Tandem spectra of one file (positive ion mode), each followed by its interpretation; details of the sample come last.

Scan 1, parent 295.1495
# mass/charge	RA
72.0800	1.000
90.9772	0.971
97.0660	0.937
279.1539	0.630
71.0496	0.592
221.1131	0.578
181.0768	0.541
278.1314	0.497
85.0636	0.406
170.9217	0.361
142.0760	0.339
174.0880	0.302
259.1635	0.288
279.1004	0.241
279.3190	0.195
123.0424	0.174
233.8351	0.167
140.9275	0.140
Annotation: No annotation. It comes off at 14.1 min.

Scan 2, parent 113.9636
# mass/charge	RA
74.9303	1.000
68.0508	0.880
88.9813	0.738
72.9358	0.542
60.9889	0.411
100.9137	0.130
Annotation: Likely inorganic or metal-containing ion. It comes off at 13.8 min.

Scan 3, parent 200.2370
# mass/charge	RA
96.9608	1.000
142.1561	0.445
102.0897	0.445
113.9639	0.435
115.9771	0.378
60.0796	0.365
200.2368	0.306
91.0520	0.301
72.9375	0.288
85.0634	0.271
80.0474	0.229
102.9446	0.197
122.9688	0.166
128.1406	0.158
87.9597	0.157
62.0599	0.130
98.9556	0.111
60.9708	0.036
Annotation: Ion formula probably C13H30N+. Much of the strong signal is not assigned to this ion. It comes off at 14.4 min.

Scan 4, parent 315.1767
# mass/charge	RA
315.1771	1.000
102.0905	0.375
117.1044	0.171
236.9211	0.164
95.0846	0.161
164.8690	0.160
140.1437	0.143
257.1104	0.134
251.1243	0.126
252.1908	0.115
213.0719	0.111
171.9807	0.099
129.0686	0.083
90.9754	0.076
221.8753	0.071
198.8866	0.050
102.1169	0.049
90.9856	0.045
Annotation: No confident match or formula. It comes off at 14.3 min.

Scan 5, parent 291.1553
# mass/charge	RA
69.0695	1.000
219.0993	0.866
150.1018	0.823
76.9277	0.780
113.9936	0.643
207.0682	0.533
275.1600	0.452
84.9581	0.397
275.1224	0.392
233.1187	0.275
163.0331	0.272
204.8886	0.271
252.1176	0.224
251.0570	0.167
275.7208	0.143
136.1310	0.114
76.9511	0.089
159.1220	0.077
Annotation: Unassigned. It comes off at 13.9 min.

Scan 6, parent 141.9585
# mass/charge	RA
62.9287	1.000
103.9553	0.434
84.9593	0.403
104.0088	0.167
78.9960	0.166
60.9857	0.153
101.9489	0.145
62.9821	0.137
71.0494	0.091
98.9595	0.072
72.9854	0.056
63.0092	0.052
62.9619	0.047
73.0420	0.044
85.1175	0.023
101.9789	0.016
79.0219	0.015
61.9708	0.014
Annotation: Likely inorganic or metal-containing ion. It comes off at 14.0 min.

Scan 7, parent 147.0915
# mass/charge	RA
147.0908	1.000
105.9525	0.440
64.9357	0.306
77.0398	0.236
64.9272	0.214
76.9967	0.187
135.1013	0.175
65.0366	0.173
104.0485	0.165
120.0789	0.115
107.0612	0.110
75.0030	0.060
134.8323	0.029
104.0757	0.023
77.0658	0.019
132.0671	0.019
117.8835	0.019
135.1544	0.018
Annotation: Ion formula probably C9H11N2+. Much of the strong signal is not assigned to this ion. It comes off at 14.2 min.

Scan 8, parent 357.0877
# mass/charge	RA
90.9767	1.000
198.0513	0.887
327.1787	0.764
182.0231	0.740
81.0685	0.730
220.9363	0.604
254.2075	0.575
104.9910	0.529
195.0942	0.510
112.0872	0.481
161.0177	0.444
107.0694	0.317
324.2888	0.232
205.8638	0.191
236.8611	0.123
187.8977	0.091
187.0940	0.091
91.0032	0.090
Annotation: Ion formula probably C16H18N2NaO4S+. It comes off at 14.3 min.

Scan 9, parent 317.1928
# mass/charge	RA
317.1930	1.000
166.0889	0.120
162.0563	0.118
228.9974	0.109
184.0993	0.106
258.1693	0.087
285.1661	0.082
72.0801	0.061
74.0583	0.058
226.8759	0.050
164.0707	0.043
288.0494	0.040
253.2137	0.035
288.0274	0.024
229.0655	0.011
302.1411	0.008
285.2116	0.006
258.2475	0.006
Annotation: Precursor loses CH4O to 285.1661. It comes off at 14.0 min.

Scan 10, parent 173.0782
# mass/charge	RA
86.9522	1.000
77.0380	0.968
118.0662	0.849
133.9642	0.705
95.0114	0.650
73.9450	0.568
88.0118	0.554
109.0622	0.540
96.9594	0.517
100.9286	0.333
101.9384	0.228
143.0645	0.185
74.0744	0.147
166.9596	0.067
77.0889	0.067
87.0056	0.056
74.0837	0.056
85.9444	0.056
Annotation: Precursor loses CH2O2 + H2O to 109.0622. It comes off at 14.1 min.

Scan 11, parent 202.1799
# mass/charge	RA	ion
102.0922	1.000	C5H12NO+
142.1584	0.354	C9H20N+ (C2H4O2 lost)
103.0905	0.163
71.0851	0.080	C5H11+
76.0511	0.070
84.9588	0.062
81.0674	0.053
103.0431	0.038
102.1363	0.034
84.0803	0.024
102.0422	0.012
103.1210	0.011
Annotation: C11H24NO2+; most likely C11H23NO2 as [M+H]+. No structure assigned. It comes off at 14.1 min.
Chance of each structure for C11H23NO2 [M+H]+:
- 0.24 4-Hydroxy-1-(2-hydroxyethyl)-2,2,6,6-tetramethylpiperidine, CC1(C)CC(O)CC(C)(C)N1CCO
- 0.76 something else

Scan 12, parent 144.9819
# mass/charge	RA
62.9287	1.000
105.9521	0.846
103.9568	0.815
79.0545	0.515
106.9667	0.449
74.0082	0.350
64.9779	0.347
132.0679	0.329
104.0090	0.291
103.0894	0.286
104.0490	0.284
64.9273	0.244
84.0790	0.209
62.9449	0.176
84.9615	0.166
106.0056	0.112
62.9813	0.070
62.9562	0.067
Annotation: Likely inorganic or metal-containing ion. It comes off at 13.9 min.

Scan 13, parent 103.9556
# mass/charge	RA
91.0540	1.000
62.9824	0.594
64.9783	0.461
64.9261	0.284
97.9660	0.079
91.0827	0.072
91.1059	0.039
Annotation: Likely inorganic or metal-containing ion. It comes off at 14.2 min.

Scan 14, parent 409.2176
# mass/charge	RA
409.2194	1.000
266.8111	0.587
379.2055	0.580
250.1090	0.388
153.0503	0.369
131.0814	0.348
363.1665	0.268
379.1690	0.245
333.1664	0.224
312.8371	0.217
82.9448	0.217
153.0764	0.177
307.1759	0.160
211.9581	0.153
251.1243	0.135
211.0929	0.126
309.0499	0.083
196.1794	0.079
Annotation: Precursor loses CH2O to 379.2055. It comes off at 14.0 min.

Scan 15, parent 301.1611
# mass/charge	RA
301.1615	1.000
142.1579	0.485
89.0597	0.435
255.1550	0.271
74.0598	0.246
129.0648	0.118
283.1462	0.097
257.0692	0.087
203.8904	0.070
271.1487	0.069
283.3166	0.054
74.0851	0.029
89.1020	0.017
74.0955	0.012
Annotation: Precursor loses CH2O2 to 255.1550. It comes off at 13.8 min.

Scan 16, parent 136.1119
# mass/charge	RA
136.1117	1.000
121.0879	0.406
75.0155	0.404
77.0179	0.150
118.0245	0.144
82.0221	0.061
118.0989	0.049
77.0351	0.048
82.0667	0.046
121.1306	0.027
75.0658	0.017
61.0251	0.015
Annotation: Ion formula C9H14N+; adduct and structure open. It comes off at 14.2 min.

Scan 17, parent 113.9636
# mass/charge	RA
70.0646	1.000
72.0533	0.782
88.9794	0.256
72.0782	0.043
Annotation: Likely inorganic or metal-containing ion. A better scan would help confirm this. It comes off at 14.3 min.

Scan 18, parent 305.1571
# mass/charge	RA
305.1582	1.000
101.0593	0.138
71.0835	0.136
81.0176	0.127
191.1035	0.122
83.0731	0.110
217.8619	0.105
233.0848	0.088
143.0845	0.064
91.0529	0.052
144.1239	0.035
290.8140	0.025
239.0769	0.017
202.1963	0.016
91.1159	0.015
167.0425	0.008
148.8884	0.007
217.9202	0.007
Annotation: No confident match or formula. It comes off at 14.0 min.

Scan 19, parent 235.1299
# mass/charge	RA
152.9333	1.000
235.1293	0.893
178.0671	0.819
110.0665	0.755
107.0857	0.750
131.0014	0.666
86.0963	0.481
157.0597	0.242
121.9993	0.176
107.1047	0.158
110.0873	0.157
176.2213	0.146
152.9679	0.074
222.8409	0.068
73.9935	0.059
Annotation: Not annotated. It comes off at 14.1 min.

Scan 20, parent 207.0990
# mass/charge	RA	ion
81.0695	1.000	C6H9+
122.9496	0.677
74.0576	0.296
81.1103	0.070
122.9839	0.048
Annotation: Ion formula probably C10H16NaO3+. This ion alone may not settle the call. It comes off at 13.8 min.

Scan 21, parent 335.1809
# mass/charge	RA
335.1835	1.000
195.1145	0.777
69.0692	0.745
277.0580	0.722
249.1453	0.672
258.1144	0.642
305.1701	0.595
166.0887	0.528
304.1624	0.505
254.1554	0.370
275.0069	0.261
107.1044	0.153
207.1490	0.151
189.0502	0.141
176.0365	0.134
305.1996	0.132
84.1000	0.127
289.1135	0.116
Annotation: Precursor loses CH2O to 305.1701. It comes off at 13.9 min.

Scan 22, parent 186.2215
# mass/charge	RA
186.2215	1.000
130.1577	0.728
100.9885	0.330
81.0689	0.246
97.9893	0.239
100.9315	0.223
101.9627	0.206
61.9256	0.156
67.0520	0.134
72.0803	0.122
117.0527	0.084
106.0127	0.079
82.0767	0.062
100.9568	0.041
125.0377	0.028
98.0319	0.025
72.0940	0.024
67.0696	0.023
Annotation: Ion formula probably C12H28N+. It comes off at 14.0 min.

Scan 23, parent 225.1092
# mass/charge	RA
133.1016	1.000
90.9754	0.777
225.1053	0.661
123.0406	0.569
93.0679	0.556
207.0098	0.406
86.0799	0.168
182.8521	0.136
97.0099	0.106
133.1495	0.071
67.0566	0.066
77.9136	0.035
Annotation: Precursor loses C5H8O4 to 93.0679. It comes off at 13.9 min.

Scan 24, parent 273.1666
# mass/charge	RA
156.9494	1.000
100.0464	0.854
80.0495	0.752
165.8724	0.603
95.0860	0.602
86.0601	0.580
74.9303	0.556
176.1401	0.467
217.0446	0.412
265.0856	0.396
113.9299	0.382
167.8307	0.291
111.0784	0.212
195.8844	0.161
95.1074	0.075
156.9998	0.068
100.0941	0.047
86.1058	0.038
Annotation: Not annotated. It comes off at 14.1 min.

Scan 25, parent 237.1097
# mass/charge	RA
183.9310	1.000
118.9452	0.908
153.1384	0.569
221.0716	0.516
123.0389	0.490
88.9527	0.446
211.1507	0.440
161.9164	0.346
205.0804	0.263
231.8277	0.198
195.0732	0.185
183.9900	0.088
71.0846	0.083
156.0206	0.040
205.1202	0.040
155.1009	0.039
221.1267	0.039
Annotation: Ion formula probably C11H18NaO4+. A better scan would help confirm this. Much of the strong signal is not assigned to this ion. It comes off at 13.8 min.

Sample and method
Source: Homo sapiens
MS platform: 6540 Q-TOF LC/MS
Treatment: unstimulated control
Material: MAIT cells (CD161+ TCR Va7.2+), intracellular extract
Time: 16 h
Title: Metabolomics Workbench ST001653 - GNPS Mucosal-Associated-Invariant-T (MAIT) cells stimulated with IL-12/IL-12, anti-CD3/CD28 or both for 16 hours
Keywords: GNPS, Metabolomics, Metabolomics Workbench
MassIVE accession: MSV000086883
